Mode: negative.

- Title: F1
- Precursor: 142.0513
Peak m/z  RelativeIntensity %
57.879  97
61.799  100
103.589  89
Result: Ion formula probably C6H8NO3-. This ion alone may not settle the call. Some main peaks are unassigned, so the spectrum may be mixed. Retention time: 780 s. CE 37.

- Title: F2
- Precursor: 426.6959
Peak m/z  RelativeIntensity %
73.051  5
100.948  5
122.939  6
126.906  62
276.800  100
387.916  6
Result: Likely inorganic or metal-containing ion. Estimated probability 0.65. Retention time: 779 s. CE 37.

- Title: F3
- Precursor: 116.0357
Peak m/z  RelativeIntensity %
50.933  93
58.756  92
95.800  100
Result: Ion formula probably C4H6NO3-. A better scan would help confirm this. Some main peaks are unassigned, so the spectrum may be mixed. Retention time: 776 s. CE 37.

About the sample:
Species: Mus musculus
Mass spectrometer: Thermo Q Exactive Plus Orbitrap
Study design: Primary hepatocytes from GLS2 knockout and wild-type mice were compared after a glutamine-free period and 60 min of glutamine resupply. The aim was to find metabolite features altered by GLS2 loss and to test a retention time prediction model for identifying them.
Preparation in this study: Hepatocytes extracted on dry ice with 80:20 methanol:water, dried, reconstituted in acetonitrile:methanol:water; mixed mode HILICpak VT50 2D column, Q Exactive Plus, negative ESI, full MS 65-975 m/z.
Time: 60 min after glutamine
Treatment: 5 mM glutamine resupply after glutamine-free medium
Material: primary hepatocytes
Genotype: wild type
Title: GLS2KO vs WT mouse hepatocytes
